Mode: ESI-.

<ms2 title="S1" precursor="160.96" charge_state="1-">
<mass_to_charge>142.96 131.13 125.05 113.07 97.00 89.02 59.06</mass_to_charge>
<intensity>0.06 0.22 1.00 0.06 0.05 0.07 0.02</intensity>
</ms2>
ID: Ion formula C6H3Cl2O-; adduct and structure open. This scan alone may not settle the call. Eluted at 44.1 min. Energy setting: 35.

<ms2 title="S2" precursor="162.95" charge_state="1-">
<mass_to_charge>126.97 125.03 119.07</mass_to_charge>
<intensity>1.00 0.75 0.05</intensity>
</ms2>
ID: Best ion formula, uncertain: C6H3Cl2O-. What was isolated is the M+2 isotope of that ion. Eluted at 44.2 min. Energy setting: 35.

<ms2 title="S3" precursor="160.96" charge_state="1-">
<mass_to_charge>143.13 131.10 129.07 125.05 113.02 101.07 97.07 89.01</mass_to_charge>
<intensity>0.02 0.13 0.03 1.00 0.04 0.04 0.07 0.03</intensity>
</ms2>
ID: Ion formula C6H3Cl2O-; adduct and structure open. This scan alone may not settle the call. Eluted at 44.2 min. Energy setting: 35.

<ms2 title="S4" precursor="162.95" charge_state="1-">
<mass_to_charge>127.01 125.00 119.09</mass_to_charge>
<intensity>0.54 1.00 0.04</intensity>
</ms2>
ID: Best ion formula, uncertain: C6H3Cl2O-. What was isolated is the M+2 isotope of that ion. Eluted at 44.2 min. Energy setting: 35.

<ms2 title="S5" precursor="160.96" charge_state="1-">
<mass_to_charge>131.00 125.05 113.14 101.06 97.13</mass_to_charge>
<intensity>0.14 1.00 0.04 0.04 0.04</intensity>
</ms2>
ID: Ion formula C6H3Cl2O-; adduct and structure open. This scan alone may not settle the call. Eluted at 44.2 min. Energy setting: 35.

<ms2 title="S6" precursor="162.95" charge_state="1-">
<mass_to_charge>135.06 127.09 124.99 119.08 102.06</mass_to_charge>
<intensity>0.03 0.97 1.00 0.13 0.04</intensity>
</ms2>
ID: Best ion formula, uncertain: C6H3Cl2O-. What was isolated is the M+2 isotope of that ion. Eluted at 44.2 min. Energy setting: 35.

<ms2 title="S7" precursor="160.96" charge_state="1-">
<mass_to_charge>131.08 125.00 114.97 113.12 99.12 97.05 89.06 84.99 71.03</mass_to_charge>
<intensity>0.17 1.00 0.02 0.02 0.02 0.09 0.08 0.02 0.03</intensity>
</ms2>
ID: Ion formula C6H3Cl2O-; adduct and structure open. This scan alone may not settle the call. Eluted at 44.2 min. Energy setting: 35.

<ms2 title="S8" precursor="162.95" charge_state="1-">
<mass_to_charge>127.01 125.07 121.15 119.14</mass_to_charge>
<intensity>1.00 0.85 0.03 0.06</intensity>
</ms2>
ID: Best ion formula, uncertain: C6H3Cl2O-. What was isolated is the M+2 isotope of that ion. Eluted at 44.2 min. Energy setting: 35.

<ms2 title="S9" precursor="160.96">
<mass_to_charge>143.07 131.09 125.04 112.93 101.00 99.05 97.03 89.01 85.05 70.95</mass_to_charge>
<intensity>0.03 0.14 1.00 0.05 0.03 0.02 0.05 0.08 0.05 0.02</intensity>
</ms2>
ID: Ion formula C6H3Cl2O-; adduct and structure open. This scan alone may not settle the call. Eluted at 44.3 min. Energy setting: 35.

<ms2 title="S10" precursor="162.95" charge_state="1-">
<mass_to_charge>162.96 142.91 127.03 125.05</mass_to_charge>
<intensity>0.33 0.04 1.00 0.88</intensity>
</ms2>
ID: Best ion formula, uncertain: C6H3Cl2O-. What was isolated is the M+2 isotope of that ion. Eluted at 44.3 min. Energy setting: 35.

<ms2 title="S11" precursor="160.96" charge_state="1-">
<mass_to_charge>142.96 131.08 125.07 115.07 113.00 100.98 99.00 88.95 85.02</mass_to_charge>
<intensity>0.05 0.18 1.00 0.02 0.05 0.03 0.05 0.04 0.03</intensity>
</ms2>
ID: Ion formula C6H3Cl2O-; adduct and structure open. This scan alone may not settle the call. Eluted at 44.3 min. Energy setting: 35.

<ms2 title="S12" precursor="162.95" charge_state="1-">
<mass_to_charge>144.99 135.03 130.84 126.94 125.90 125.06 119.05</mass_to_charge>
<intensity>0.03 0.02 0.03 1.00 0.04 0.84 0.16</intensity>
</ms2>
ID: Best ion formula, uncertain: C6H3Cl2O-. What was isolated is the M+2 isotope of that ion. Eluted at 44.3 min. Energy setting: 35.

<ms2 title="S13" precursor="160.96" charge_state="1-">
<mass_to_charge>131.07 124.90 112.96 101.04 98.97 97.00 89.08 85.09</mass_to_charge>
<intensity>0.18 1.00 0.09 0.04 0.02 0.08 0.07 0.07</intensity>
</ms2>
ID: Ion formula C6H3Cl2O-; adduct and structure open. This scan alone may not settle the call. Eluted at 44.3 min. Energy setting: 35.

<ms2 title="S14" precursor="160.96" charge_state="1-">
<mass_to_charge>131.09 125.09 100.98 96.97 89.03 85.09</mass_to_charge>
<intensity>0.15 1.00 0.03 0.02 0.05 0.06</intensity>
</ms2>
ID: Best ion formula, uncertain: C6H3Cl2O-. Possibly formed in the source. Eluted at 44.4 min. Energy setting: 35.

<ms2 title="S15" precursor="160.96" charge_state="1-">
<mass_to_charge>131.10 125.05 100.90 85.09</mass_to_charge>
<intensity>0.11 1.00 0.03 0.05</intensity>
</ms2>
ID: Best ion formula, uncertain: C6H3Cl2O-. This scan alone may not settle the call. Eluted at 44.4 min. Energy setting: 35.

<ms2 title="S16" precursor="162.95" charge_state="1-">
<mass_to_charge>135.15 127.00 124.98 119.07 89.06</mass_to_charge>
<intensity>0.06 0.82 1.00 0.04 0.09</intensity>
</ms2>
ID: Best ion formula, uncertain: C6H3Cl2O-. What was isolated is the M+2 isotope of that ion. Eluted at 44.4 min. Energy setting: 35.

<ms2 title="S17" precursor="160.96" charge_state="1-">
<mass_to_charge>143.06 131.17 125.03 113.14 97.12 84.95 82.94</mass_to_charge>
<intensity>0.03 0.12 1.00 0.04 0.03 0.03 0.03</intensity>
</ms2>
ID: Best ion formula, uncertain: C6H3Cl2O-. This scan alone may not settle the call. Eluted at 44.4 min. Energy setting: 35.

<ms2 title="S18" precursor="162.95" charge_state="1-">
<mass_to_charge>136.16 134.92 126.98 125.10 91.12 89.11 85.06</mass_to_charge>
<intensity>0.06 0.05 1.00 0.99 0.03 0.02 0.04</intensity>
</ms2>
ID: Best ion formula, uncertain: C6H3Cl2O-. What was isolated is the M+2 isotope of that ion. Eluted at 44.5 min. Energy setting: 35.

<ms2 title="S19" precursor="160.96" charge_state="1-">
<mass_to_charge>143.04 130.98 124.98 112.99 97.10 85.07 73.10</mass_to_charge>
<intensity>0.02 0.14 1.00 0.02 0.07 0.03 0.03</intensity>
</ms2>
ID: Best ion formula, uncertain: C6H3Cl2O-. This scan alone may not settle the call. Eluted at 44.5 min. Energy setting: 35.

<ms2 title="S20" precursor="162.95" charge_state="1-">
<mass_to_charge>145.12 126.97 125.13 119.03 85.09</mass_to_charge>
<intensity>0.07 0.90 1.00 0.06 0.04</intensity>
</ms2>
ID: Best ion formula, uncertain: C6H3Cl2O-. What was isolated is the M+2 isotope of that ion. Eluted at 44.5 min. Energy setting: 35.

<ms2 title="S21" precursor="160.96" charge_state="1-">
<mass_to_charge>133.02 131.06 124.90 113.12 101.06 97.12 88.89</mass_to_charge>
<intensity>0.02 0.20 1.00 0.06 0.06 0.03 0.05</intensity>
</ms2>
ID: Best ion formula, uncertain: C6H3Cl2O-. This scan alone may not settle the call. Eluted at 44.5 min. Energy setting: 35.

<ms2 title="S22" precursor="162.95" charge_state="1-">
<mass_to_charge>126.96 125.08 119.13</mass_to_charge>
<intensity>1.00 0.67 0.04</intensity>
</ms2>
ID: Best ion formula, uncertain: C6H3Cl2O-. What was isolated is the M+2 isotope of that ion. Eluted at 44.5 min. Energy setting: 35.

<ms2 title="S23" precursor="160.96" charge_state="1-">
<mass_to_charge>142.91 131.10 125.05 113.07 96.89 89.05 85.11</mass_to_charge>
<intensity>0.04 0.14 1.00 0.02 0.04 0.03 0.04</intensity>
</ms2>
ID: Best ion formula, uncertain: C6H3Cl2O-. This scan alone may not settle the call. Eluted at 44.5 min. Energy setting: 35.

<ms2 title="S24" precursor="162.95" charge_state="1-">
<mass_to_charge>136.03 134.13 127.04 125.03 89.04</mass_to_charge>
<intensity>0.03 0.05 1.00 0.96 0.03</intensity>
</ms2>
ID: Best ion formula, uncertain: C6H3Cl2O-. What was isolated is the M+2 isotope of that ion. Eluted at 44.5 min. Energy setting: 35.

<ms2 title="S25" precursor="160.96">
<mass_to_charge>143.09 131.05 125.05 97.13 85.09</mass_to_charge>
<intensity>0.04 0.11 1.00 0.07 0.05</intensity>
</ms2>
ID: Best ion formula, uncertain: C6H3Cl2O-. This scan alone may not settle the call. Eluted at 44.6 min. Energy setting: 35.

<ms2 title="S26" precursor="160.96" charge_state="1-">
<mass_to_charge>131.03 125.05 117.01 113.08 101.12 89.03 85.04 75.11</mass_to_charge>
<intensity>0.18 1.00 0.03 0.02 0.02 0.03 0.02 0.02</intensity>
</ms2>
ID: Best ion formula, uncertain: C6H3Cl2O-. This scan alone may not settle the call. Eluted at 44.6 min. Energy setting: 35.

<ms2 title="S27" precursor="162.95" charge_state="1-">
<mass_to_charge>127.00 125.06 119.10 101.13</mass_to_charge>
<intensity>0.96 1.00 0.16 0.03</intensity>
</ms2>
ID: Best ion formula, uncertain: C6H3Cl2O-. What was isolated is the M+2 isotope of that ion. Eluted at 44.6 min. Energy setting: 35.

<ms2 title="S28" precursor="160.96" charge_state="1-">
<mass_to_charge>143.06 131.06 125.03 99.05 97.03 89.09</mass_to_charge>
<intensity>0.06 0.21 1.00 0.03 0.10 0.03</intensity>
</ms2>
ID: Best ion formula, uncertain: C6H3Cl2O-. This scan alone may not settle the call. Eluted at 44.6 min. Energy setting: 35.

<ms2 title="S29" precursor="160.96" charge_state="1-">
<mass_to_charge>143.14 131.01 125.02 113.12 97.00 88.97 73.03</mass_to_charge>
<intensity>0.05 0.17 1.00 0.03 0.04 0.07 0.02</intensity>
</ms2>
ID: Ion formula C6H3Cl2O-; adduct and structure open. This scan alone may not settle the call. Eluted at 44.7 min. Energy setting: 35.

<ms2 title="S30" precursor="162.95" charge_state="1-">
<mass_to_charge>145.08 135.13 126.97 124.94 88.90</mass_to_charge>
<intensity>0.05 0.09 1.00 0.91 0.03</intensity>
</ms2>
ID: Reads as inorganic or metal-containing ion. (p = 0.65). Eluted at 44.7 min. Energy setting: 35.

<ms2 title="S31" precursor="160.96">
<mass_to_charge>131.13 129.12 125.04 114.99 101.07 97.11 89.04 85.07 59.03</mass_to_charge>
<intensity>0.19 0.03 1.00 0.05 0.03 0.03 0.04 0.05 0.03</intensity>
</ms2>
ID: Ion formula C6H3Cl2O-; adduct and structure open. This scan alone may not settle the call. Eluted at 44.7 min. Energy setting: 35.

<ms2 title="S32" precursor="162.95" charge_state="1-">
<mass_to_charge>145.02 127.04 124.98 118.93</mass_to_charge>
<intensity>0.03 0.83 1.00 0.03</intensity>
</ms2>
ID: Best ion formula, uncertain: C6H3Cl2O-. What was isolated is the M+2 isotope of that ion. (p = 0.65). Eluted at 44.7 min. Energy setting: 35.

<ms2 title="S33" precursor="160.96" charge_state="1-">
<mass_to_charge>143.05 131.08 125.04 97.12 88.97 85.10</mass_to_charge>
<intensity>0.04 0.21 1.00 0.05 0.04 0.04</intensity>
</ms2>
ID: Best ion formula, uncertain: C6H3Cl2O-. This scan alone may not settle the call. Eluted at 44.7 min. Energy setting: 35.

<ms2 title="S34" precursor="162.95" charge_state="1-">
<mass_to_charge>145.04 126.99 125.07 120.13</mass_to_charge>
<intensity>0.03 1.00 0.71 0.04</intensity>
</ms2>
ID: Best ion formula, uncertain: C6H3Cl2O-. What was isolated is the M+2 isotope of that ion. Eluted at 44.7 min. Energy setting: 35.

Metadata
Listed for the study as a whole: Jatropha curcas, blank sample
MS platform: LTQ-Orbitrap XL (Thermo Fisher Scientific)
This injection: tissue: fruit; organism: Jatropha curcas; isolate: KDRI2022_SE15_JC0004; dev stage: stage 4
Project: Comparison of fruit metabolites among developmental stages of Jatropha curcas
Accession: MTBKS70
